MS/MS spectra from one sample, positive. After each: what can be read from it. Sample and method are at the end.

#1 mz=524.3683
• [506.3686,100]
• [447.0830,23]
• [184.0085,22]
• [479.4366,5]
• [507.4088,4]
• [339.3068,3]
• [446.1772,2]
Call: Best ion formula, uncertain: C26H55NO7P+. Some main peaks are unassigned, so the spectrum may be mixed. Retention 24.2 min.

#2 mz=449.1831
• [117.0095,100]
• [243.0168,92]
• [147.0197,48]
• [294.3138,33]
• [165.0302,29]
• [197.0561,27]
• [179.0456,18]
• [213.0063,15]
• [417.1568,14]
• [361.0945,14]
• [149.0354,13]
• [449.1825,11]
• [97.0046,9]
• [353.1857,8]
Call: Best ion formula, uncertain: C20H35O7P2+. Retention 24.3 min.
Assigned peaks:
  97.0046 CH6O3P+
  147.0197 C5H8O3P+
  149.0354 C5H10O3P+
  165.0302 C5H10O4P+
  179.0456 C6H12O4P+
  213.0063 C5H11O5P2+
  243.0168 C6H13O6P2+
  353.1857 C19H30O4P+ (loss of CH5O3P)
  361.0945 C15H23O6P2+ (loss of C5H12O)
  417.1568 C19H31O6P2+ (loss of CH4O)
  449.1825 precursor

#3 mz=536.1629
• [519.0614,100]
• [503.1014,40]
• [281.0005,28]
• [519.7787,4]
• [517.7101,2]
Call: Reads as siloxane background ion. A better scan would help confirm this. Retention 24.5 min.

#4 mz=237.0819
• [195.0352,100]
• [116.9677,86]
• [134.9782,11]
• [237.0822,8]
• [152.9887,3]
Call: Likely calcium adduct ion: CaC8H21O3S+. Retention 24.5 min.

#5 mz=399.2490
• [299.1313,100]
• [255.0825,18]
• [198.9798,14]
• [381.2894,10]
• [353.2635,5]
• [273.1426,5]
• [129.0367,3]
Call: Composition C18H40O7P+; not identified further. A better scan would help confirm this. Some main peaks are unassigned, so the spectrum may be mixed. Retention 25.0 min.

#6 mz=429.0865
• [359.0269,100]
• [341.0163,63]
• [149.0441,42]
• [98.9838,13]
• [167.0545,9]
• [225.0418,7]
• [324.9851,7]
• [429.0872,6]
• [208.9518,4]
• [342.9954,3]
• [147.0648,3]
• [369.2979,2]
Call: Reads as siloxane background ion. Retention 25.1 min.

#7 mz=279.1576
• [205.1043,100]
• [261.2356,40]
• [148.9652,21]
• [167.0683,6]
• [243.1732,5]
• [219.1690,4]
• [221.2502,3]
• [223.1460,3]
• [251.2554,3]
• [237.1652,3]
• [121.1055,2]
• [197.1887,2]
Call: Composition C16H23O4+; not identified further. A better scan would help confirm this. Some main peaks are unassigned, so the spectrum may be mixed. Retention 25.2 min.

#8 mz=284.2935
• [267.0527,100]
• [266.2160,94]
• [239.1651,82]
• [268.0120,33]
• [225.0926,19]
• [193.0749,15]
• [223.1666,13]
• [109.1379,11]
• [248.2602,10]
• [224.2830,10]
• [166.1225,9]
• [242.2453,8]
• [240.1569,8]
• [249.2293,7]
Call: Best ion formula, uncertain: C18H38NO+. Some main peaks are unassigned, so the spectrum may be mixed. Retention 25.3 min.

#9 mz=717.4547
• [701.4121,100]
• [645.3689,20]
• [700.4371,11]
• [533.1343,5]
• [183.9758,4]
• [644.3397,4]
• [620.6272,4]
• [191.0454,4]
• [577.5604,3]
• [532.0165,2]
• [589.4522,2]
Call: Best ion formula, uncertain: C42H61N4O6+. A better scan would help confirm this. Some main peaks are unassigned, so the spectrum may be mixed. Retention 25.3 min.

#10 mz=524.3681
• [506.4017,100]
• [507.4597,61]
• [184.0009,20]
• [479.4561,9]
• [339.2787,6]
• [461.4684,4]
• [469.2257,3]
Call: Composition C26H55NO7P+; not identified further. A better scan would help confirm this. Some main peaks are unassigned, so the spectrum may be mixed. Retention 25.3 min.

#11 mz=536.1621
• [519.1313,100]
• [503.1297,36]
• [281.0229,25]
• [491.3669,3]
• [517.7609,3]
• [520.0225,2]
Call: Reads as siloxane background ion. A better scan would help confirm this. Retention 25.4 min.

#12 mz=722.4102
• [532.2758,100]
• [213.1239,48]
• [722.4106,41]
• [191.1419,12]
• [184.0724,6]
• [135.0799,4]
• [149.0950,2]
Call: Likely formula C42H57N3O6 ([M+Na]+, ion C42H57N3NaO6+). Likely class: Benzene and substituted derivatives. Retention 25.5 min.
Chance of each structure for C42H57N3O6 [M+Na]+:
  0.30 Antioxidant TH-1790, Cc1cc(C(C)(C)C)c(O)c(C)c1Cn1c(=O)n(Cc2c(C)cc(C(C)(C)C)c(O)c2C)c(=O)n(Cc2c(C)cc(C(C)(C)C)c(O)c2C)c1=O
  0.04 CCc1cc(Cn2c(=O)n(Cc3cc(CC)c(O)c(C(C)(C)C)c3)c(=O)n(Cc3cc(CC)c(O)c(C(C)(C)C)c3)c2=O)cc(C(C)(C)C)c1O
  0.04 CC(C)c1cc(Cn2c(=O)n(Cc3cc(C(C)C)c(O)c(C(C)C)c3)c(=O)n(Cc3cc(C(C)C)c(O)c(C(C)C)c3)c2=O)cc(C(C)C)c1O
  0.62 not listed
Assigned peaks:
  184.0724 C10H11NNaO+
  191.1419 C13H19O+
  213.1239 C13H18NaO+
  532.2758 C29H39N3NaO5+ (loss of C13H18O)
  722.4106 precursor

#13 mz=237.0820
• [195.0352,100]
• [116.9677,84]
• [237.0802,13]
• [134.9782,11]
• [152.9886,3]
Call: Likely calcium adduct ion: CaC8H21O3S+. Retention 25.5 min.

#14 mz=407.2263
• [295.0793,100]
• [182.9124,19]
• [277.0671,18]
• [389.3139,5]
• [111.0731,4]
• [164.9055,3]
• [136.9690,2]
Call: Composition C20H39O4S2+; not identified further. A better scan would help confirm this. Some main peaks are unassigned, so the spectrum may be mixed. Retention 25.6 min.

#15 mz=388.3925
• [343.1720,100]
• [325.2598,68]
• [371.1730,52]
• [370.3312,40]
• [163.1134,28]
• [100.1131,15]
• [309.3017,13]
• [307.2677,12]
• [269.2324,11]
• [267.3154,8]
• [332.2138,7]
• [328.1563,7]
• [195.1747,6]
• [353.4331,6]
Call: Best ion formula, uncertain: C27H50N+. A better scan would help confirm this. Retention 25.9 min.

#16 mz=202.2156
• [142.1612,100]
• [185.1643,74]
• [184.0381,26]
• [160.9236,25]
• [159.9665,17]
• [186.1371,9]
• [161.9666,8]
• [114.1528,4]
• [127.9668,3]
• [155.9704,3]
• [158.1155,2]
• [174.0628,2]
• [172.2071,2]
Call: Best ion formula, uncertain: C12H28NO+. Some main peaks are unassigned, so the spectrum may be mixed. Retention 25.9 min.

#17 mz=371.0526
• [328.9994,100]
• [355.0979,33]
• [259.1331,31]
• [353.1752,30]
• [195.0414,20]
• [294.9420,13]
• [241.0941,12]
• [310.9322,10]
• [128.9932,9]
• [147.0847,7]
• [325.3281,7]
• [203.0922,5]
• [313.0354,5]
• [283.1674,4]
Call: Reads as metal adduct ion. A better scan would help confirm this. Retention 26.0 min.

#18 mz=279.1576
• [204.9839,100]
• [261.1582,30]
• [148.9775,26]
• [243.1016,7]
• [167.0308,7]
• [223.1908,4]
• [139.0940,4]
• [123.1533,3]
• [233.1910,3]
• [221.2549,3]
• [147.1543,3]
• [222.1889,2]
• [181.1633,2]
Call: Composition C16H23O4+; not identified further. A better scan would help confirm this. Some main peaks are unassigned, so the spectrum may be mixed. Retention 26.3 min.

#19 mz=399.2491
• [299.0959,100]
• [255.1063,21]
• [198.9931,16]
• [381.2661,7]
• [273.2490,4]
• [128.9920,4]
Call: Composition C18H40O7P+; not identified further. A better scan would help confirm this. Some main peaks are unassigned, so the spectrum may be mixed. Retention 26.4 min.

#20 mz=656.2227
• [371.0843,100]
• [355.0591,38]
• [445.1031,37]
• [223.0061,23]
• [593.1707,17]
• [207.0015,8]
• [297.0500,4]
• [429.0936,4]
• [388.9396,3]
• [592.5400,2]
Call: Reads as siloxane background ion. A better scan would help confirm this. Retention 26.4 min.

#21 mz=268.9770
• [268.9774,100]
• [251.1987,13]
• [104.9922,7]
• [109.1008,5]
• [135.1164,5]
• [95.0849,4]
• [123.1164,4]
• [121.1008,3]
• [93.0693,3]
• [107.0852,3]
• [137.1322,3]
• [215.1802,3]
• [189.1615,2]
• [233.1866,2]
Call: Formula: undetermined. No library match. Retention 26.5 min.

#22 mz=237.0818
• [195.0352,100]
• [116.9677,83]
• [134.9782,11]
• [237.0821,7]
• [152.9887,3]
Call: Likely calcium adduct ion: CaC8H21O3S+. Retention 26.6 min.

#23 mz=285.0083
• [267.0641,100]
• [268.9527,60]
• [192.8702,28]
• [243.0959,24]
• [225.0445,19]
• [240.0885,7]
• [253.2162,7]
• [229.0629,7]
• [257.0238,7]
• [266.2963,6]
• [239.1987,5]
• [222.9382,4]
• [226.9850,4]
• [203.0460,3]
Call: Reads as inorganic or metal-containing ion. A better scan would help confirm this. Retention 26.6 min.

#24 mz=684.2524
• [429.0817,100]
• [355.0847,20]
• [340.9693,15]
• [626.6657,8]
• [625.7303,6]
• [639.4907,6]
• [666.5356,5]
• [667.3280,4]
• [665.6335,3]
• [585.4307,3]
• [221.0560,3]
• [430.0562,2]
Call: Reads as siloxane background ion. A better scan would help confirm this. Retention 26.7 min.

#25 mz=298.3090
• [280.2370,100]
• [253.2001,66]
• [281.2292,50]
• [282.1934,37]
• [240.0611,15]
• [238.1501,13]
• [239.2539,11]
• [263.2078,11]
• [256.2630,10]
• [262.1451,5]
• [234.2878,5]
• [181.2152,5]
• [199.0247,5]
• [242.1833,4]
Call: Best ion formula, uncertain: C19H40NO+. Some main peaks are unassigned, so the spectrum may be mixed. Retention 26.8 min.

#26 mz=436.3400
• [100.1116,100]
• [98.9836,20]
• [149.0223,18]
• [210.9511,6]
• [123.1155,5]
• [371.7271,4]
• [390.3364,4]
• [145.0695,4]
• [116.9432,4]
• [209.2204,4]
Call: Candidate ion formulas, none certain: C26H46NO4+, score 0.91. The first would be C26H45NO4 as [M+H]+. Assuming C26H46NO4+: assigned ions: 390.3364 C25H44NO2+, 149.0223 C8H5O3+, 123.1155 C9H15+, 100.1116 C6H14N+. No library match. Retention 26.8 min.

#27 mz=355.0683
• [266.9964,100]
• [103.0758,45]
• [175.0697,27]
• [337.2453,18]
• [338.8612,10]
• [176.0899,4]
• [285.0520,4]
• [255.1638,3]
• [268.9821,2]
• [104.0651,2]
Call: Reads as siloxane background ion. A better scan would help confirm this. Retention 26.8 min.

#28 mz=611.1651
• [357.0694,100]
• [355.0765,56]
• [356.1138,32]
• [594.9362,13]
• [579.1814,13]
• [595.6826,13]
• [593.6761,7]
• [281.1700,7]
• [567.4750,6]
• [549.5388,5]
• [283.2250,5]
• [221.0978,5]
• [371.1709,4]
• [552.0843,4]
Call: Reads as siloxane background ion. A better scan would help confirm this. Retention 26.9 min.

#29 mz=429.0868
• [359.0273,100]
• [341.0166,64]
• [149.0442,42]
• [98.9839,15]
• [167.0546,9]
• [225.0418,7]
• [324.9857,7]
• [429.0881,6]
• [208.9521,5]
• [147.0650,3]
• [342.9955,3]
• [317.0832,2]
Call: Reads as siloxane background ion. Retention 26.9 min.

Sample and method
Sample origin: Mus musculus
Mass spectrometer: LTQ Orbitrap Velos Pro
Preparation in this study: Lung homogenized in ammonium bicarbonate; MPLEx chloroform/methanol extraction, lipid (organic) phase analysed by LC-MS/MS on LTQ Orbitrap Velos Pro, positive mode.
Sample metadata: time: 7 days; treatment: mock inoculation (PBS); method: lipidomics LC-MS/MS positive mode, LTQ Orbitrap Velos Pro; material: lung
Dataset: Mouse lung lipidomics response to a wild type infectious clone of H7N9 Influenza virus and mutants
